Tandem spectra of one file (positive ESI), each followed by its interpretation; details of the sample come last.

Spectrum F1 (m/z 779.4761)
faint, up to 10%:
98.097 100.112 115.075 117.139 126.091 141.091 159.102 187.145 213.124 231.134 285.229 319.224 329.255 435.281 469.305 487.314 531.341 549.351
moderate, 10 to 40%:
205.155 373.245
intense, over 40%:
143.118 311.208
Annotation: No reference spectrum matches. Formula: undetermined. By mass alone: 143.118 C7H15N2O+, 126.091 C7H12NO+, 115.075 C6H11O2+. RT = 251 s

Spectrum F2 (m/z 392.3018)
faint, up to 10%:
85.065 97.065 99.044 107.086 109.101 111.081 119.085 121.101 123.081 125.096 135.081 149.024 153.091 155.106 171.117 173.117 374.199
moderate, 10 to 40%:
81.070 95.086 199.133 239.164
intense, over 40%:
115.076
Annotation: Tentative composition C20H42NO6+. Another ion of the same compound would help confirm this. Confidence 0.52. RT = 252 s

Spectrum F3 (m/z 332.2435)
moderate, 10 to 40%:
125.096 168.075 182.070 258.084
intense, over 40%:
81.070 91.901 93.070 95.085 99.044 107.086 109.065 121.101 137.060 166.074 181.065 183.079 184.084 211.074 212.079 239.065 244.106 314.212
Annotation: Tentative composition C17H34NO5+. A better scan would help confirm this. RT = 253 s

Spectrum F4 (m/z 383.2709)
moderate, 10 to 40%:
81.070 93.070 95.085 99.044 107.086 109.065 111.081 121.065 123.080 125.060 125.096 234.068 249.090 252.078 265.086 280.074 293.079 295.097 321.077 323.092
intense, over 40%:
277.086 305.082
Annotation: Tentative composition C24H35N2O2+. A better scan would help confirm this. RT = 254 s

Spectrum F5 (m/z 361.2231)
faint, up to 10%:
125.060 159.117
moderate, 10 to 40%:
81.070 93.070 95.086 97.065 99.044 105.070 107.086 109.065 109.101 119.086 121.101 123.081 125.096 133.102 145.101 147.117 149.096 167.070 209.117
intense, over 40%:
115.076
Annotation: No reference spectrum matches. Candidate ion formulas, none certain: C18H33O7+ (score 0.75, explains 96%). The first would be C18H32O7 as [M+H]+. By mass alone: 115.076 C6H11O2+, 107.086 C8H11+, 97.065 C6H9O+. RT = 255 s

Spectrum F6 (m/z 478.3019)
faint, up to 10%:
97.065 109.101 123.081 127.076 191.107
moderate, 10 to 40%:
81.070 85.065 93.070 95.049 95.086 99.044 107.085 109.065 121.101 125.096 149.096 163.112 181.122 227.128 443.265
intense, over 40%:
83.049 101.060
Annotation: Tentative composition C23H44NO9+. Confidence 0.85. RT = 256 s

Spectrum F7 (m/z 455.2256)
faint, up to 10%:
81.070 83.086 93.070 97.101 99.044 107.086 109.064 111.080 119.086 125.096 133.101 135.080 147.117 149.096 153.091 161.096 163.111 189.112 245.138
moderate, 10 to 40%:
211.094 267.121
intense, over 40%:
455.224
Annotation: Tentative composition C21H36NaO9+. RT = 258 s

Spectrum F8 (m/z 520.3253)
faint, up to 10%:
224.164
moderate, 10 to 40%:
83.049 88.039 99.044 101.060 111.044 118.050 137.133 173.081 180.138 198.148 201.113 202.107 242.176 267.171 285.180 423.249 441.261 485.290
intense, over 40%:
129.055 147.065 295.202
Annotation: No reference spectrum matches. Formula: undetermined. By mass alone: 147.065 C6H11O4+, 129.055 C6H9O3+, 111.044 C6H7O2+. RT = 258 s

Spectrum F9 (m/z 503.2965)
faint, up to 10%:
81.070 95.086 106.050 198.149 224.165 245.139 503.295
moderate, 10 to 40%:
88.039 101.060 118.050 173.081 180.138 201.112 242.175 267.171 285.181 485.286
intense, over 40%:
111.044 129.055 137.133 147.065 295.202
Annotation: Likely formula C24H42N2O9 ([M+H]+, ion C24H43N2O9+). Confidence 0.71. RT = 259 s

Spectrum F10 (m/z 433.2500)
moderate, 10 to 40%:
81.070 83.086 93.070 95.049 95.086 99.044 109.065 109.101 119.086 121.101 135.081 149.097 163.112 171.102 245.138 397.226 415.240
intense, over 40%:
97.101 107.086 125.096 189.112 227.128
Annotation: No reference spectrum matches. Formula: undetermined. Mass differences fit H2O to 415.240. By mass alone: 125.096 C8H13O+, 107.086 C8H11+, 97.101 C7H13+. RT = 259 s

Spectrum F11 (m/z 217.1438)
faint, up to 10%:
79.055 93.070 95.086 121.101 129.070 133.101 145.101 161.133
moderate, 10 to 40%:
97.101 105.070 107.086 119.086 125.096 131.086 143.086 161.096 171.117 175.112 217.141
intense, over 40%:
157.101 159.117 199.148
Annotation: Likely formula C11H20O4 ([M+H]+, ion C11H21O4+). RT = 259 s

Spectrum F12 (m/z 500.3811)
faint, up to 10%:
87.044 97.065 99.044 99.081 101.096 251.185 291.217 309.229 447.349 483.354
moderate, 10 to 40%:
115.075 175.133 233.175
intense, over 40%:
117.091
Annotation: [M+NH4]+ of C24H50O9, probably PPG (8), CC(O)COC(C)COC(C)COC(C)COC(C)COC(C)COC(C)COC(C)CO. Class: Organooxygen compounds. Confidence 0.77. RT = 260 s.
Candidates for C24H50O9 [M+NH4]+, with the chance of each: PPG (8), CC(O)COC(C)COC(C)COC(C)COC(C)COC(C)COC(C)COC(C)CO (77%) | OCCCOCCCOCCCOCCCOCCCOCCCOCCCOCCCO (5%) | CC(O)COC(C)COC(C)COC(C)COCC(C)OCC(C)OCC(C)OCC(C)O (4%) | none of these (14%)

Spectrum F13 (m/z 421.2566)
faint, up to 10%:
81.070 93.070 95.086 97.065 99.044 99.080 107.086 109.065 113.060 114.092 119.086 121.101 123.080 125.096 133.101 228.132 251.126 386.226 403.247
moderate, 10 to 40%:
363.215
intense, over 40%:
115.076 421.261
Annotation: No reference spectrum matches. Formula: undetermined. By mass alone: 115.076 C6H11O2+, 97.065 C6H9O+, 95.086 C7H11+. RT = 262 s

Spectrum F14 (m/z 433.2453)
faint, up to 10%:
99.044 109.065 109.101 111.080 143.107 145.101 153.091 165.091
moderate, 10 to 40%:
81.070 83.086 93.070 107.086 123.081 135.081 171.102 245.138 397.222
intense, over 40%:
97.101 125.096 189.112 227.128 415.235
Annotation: Likely magnesium adduct ion: MgC18H39N3O5S+. Confidence 0.54. RT = 262 s

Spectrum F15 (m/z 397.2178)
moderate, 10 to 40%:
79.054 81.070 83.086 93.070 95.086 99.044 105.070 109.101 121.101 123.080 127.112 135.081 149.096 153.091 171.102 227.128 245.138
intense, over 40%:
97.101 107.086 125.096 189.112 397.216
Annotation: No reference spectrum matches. Candidate ion formulas, none certain: C18H38O5PS+ (score 0.87, explains 100%). The first would be C18H37O5PS as [M+H]+. By mass alone: 125.096 C8H13O+, 107.086 C8H11+, 97.101 C7H13+. RT = 262 s

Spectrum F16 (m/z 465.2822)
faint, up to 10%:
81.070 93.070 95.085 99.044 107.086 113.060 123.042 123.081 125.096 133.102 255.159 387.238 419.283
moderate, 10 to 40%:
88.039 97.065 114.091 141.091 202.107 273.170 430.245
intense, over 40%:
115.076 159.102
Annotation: Tentative composition C24H42NaO7+. The call may need more than this one scan. Confidence 0.63. RT = 263 s

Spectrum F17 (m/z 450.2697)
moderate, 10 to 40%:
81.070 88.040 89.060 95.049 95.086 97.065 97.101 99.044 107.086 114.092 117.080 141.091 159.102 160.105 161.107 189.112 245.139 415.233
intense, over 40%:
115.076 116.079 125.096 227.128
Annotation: Tentative composition C21H40NO9+. Confidence 0.66. RT = 263 s

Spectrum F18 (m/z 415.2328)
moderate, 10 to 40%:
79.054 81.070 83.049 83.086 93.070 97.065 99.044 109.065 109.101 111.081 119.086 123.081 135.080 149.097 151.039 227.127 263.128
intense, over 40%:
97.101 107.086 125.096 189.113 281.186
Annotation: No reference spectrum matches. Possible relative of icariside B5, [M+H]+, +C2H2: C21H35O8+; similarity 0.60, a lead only. Candidate ion formulas, none certain: C21H35O8+ (score 0.74, explains 90%). By mass alone: 125.096 C8H13O+, 107.086 C8H11+, 97.101 C7H13+. RT = 263 s

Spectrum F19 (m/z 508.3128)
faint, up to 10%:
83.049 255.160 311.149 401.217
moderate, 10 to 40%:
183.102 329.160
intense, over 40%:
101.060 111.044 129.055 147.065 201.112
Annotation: [M+NH4]+ of C24H42O10, probably O=C(CCCCC(=O)OCCCCOC(=O)CCCCC(=O)OCCCCO)OCCCCO. Class: Carboxylic acids and derivatives. Confidence 0.78. RT = 263 s.
Candidates for C24H42O10 [M+NH4]+, with the chance of each: O=C(CCCCC(=O)OCCCCOC(=O)CCCCC(=O)OCCCCO)OCCCCO (78%) | none of these (22%)

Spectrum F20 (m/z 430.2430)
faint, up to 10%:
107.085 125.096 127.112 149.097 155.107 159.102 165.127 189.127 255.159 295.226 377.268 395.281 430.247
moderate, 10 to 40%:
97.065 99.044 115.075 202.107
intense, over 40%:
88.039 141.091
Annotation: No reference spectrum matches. Candidate ion formulas, none certain: C21H36NO8+ (score 0.27, explains 91%). By mass alone: 141.091 C8H13O2+, 115.075 C6H11O2+, 88.039 C3H6NO2+. RT = 264 s

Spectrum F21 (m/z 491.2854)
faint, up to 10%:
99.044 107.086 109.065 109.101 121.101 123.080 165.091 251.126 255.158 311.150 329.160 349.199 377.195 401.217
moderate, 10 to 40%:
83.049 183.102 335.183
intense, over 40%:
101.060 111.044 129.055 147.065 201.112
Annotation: [M+H]+ of C24H42O10, probably O=C(CCCCC(=O)OCCCCOC(=O)CCCCC(=O)OCCCCO)OCCCCO. Class: Carboxylic acids and derivatives. Confidence 0.71. RT = 264 s.
Candidates for C24H42O10 [M+H]+, with the chance of each: O=C(CCCCC(=O)OCCCCOC(=O)CCCCC(=O)OCCCCO)OCCCCO (71%) | none of these (29%)

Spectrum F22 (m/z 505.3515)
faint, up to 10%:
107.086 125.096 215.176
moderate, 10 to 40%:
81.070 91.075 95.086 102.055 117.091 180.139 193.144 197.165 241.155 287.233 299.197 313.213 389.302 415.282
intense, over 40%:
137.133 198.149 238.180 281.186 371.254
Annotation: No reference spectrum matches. Formula: undetermined. By mass alone: 137.133 C10H17+, 117.091 C6H13O2+, 91.075 C4H11O2+. RT = 265 s

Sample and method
Organism listed for the study: Homo sapiens
Mass spectrometer: Q Exactive
Extract: ethanol
Material: surface swab
Setting: house
Dataset: Homechem LCMS data
Accession: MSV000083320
